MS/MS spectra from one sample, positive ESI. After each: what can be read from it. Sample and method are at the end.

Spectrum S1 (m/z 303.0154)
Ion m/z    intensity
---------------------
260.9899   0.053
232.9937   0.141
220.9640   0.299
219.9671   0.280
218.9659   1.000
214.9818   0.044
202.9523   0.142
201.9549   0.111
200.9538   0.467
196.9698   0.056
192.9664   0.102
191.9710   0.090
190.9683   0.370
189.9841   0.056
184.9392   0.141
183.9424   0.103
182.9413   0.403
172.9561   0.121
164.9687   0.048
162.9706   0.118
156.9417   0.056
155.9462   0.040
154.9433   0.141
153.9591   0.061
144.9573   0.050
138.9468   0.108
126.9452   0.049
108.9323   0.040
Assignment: Likely inorganic or metal-containing ion. RT 0.2 min.

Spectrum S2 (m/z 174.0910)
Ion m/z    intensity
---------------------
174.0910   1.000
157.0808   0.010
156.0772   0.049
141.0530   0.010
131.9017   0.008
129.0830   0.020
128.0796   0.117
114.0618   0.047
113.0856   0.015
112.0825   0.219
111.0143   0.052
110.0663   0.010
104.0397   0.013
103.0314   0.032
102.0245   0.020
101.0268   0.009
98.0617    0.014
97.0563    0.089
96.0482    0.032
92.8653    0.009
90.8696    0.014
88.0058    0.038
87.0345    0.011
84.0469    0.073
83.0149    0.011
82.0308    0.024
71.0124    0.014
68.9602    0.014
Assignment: Unknown. RT 0.3 min.

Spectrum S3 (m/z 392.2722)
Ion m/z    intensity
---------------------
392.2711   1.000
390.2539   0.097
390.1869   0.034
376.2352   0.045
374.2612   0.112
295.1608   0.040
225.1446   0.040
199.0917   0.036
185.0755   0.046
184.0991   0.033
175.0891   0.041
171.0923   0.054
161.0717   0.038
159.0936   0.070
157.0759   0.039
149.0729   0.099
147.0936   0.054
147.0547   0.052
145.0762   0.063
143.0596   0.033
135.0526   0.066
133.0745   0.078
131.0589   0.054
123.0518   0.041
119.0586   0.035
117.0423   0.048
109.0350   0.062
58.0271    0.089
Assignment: Losses from the precursor: H2O to 374.2612. Fragments with one fitting formula: 157.0759 C10H9N2+, 145.0762 C9H9N2+. RT 0.4 min.

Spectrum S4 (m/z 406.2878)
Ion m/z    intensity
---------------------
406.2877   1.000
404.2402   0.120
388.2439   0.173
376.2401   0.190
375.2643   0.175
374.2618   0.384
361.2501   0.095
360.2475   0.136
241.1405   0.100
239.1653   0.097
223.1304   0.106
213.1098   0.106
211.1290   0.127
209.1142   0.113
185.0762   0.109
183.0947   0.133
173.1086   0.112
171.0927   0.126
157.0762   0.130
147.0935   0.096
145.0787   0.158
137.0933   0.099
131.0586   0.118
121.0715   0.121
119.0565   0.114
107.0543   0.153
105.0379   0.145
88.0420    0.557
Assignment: Losses from the precursor: CH4O to 374.2618. Fragments with one fitting formula: 157.0762 C10H9N2+. RT 0.4 min.

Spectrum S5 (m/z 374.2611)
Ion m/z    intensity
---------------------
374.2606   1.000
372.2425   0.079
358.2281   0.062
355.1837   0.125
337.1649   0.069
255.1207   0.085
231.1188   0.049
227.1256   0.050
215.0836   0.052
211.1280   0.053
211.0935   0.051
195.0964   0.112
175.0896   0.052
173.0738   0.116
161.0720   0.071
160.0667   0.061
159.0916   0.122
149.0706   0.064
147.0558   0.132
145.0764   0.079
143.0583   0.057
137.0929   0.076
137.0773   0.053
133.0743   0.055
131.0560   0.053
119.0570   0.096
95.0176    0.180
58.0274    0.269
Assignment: Fragments with one fitting formula: 159.0916 C10H11N2+, 145.0764 C9H9N2+. Possible markers: 159.0916 (tryptophan immonium). RT 0.5 min.

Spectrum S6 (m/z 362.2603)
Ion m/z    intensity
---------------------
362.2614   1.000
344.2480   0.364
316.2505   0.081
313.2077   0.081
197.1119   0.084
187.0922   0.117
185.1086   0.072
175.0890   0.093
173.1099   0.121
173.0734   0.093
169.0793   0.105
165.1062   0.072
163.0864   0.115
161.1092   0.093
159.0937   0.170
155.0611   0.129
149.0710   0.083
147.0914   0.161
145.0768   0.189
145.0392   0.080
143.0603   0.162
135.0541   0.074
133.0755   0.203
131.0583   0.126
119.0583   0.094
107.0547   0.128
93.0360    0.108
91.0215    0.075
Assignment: Losses from the precursor: H2O to 344.2480. Fragments with one fitting formula: 147.0914 C9H11N2+, 145.0392 C8H5N2O+, 143.0603 C9H7N2+, 133.0755 C8H9N2+. RT 0.6 min.

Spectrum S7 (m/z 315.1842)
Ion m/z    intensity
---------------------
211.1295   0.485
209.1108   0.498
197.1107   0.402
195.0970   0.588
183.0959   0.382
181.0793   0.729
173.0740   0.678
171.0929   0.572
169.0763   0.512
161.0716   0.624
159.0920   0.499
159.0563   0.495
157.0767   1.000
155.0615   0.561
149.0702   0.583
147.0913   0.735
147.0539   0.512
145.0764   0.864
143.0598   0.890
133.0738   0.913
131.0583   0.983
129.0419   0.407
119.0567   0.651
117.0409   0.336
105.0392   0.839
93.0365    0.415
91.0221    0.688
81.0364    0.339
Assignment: Fragments with one fitting formula: 159.0920 C10H11N2+, 147.0913 C9H11N2+, 145.0764 C9H9N2+, 143.0598 C9H7N2+. Possible markers: 159.0920 (tryptophan immonium). RT 0.6 min.

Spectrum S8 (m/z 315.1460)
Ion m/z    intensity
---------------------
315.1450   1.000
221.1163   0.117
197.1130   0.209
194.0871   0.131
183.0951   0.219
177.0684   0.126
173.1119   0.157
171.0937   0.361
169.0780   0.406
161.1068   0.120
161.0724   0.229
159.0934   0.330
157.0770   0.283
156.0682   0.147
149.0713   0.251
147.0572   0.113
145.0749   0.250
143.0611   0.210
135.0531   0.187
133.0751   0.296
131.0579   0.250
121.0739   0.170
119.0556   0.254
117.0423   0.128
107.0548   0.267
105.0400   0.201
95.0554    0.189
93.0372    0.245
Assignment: Fragments with one fitting formula: 161.1068 C10H13N2+. RT 1.0 min.

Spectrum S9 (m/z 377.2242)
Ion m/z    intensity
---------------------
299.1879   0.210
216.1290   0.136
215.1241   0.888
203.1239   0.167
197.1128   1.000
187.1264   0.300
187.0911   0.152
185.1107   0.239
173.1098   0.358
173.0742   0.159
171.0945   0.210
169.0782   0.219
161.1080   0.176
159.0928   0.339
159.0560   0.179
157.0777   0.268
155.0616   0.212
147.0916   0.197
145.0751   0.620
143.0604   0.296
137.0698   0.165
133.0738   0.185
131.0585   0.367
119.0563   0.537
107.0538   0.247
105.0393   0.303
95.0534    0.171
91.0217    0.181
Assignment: Fragments with one fitting formula: 147.0916 C9H11N2+, 143.0604 C9H7N2+. RT 1.5 min.

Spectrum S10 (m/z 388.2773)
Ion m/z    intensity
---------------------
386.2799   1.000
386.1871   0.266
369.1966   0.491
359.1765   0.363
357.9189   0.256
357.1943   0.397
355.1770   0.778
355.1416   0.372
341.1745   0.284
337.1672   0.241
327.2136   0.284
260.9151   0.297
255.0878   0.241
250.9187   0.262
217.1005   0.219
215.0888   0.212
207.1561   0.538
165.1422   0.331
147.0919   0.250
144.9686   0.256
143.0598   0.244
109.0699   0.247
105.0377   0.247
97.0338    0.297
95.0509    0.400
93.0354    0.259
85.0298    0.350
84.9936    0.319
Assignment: Fragments with one fitting formula: 147.0919 C9H11N2+, 143.0598 C9H7N2+. RT 2.2 min.

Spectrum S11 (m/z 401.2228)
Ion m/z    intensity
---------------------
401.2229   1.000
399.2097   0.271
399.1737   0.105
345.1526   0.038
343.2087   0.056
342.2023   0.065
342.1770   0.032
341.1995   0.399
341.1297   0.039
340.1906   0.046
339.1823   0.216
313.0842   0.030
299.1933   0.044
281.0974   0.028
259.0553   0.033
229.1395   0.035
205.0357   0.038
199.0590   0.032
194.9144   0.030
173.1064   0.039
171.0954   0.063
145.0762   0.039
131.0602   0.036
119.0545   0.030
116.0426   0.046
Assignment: Fragments with one fitting formula: 145.0762 C9H9N2+, 131.0602 C8H7N2+. RT 2.5 min.

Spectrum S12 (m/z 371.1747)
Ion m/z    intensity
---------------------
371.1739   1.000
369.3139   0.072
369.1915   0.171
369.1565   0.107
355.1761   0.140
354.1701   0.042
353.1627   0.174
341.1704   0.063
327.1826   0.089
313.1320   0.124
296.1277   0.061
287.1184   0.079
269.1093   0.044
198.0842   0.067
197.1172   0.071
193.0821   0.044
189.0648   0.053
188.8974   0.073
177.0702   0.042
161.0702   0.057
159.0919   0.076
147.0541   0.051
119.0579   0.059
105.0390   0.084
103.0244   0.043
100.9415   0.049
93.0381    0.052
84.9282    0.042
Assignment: Losses from the precursor: H2O to 353.1627. Fragments with one fitting formula: 159.0919 C10H11N2+. Possible markers: 159.0919 (tryptophan immonium). RT 2.7 min.

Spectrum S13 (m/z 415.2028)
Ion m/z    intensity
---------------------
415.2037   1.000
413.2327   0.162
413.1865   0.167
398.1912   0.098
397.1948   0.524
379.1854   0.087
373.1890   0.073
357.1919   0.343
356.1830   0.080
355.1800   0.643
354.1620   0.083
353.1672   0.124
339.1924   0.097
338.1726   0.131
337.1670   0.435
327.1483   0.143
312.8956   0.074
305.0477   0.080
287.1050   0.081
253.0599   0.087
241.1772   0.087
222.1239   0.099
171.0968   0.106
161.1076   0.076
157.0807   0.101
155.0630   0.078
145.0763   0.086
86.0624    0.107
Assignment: Tentative composition C26H27N2O3+. RT 2.7 min.

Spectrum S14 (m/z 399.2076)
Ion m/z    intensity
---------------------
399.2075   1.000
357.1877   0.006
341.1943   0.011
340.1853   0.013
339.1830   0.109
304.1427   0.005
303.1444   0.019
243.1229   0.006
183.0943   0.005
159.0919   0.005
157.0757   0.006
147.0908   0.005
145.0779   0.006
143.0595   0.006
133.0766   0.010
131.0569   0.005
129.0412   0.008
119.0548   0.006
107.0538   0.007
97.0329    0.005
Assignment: Fragments with one fitting formula: 159.0919 C10H11N2+, 157.0757 C10H9N2+, 133.0766 C8H9N2+. RT 2.8 min.

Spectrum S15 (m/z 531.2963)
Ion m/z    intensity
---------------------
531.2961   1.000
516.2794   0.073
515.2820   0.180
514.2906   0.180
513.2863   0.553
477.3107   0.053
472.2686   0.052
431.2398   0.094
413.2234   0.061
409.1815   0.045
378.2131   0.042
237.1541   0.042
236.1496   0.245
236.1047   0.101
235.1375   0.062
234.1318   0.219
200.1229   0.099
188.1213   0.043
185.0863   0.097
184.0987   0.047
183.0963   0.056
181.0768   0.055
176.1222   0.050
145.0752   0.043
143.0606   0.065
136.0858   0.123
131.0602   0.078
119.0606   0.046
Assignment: Fragments with one fitting formula: 143.0606 C9H7N2+, 131.0602 C8H7N2+, 119.0606 C7H7N2+. RT 2.8 min.

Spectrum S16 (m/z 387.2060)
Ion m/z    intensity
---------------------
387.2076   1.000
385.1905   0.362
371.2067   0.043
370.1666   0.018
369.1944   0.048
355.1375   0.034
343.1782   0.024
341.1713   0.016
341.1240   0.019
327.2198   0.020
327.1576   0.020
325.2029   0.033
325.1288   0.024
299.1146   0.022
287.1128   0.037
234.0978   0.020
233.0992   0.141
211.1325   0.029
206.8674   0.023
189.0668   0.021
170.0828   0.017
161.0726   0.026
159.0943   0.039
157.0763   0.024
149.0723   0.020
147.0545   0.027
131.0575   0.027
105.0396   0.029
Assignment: Losses from the precursor: H2O to 369.1944. Fragments with one fitting formula: 157.0763 C10H9N2+. RT 3.0 min.

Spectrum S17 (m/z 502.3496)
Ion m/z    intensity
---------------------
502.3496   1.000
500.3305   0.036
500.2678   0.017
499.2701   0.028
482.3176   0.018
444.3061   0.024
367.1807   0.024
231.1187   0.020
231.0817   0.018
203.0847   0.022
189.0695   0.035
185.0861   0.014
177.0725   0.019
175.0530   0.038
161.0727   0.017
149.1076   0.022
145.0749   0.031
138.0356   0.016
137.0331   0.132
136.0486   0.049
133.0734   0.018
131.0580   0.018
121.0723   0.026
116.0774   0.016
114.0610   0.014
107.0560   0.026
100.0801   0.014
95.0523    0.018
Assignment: Fragments with one fitting formula: 149.1076 C9H13N2+. RT 3.1 min.

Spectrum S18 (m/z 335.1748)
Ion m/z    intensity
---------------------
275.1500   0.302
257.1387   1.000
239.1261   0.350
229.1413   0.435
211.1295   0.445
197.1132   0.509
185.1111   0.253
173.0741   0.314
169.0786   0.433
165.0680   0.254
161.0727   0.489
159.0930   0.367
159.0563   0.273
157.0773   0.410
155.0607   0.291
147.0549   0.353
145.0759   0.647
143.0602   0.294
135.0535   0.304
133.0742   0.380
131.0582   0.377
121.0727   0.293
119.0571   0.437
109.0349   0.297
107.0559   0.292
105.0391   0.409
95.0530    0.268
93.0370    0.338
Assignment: Fragments with one fitting formula: 155.0607 C10H7N2+, 145.0759 C9H9N2+, 143.0602 C9H7N2+. RT 3.3 min.

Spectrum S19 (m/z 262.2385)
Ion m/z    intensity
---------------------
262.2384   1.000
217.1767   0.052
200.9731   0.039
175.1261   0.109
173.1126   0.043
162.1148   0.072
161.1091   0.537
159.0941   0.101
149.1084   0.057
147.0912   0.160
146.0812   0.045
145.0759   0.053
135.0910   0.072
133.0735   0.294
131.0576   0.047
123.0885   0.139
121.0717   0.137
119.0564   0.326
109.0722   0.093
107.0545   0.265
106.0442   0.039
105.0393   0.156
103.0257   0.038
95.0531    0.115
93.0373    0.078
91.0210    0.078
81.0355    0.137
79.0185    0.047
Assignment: Not annotated. RT 3.4 min.

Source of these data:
Organism or sample type: Sarcophyton glaucum
Mass spectrometer: maXis
This injection: material: soft coral crude extract; latitude and longitude as deposited: 7.27 N, 134.53 E; strain: S. glaucum clade F; method: C18 reverse phase, ESI positive, maXis; setting: Short Drop-Off; extract: dichloromethane-methanol (1:1)
Study: Sarcophyton coral samples from Palau
Repository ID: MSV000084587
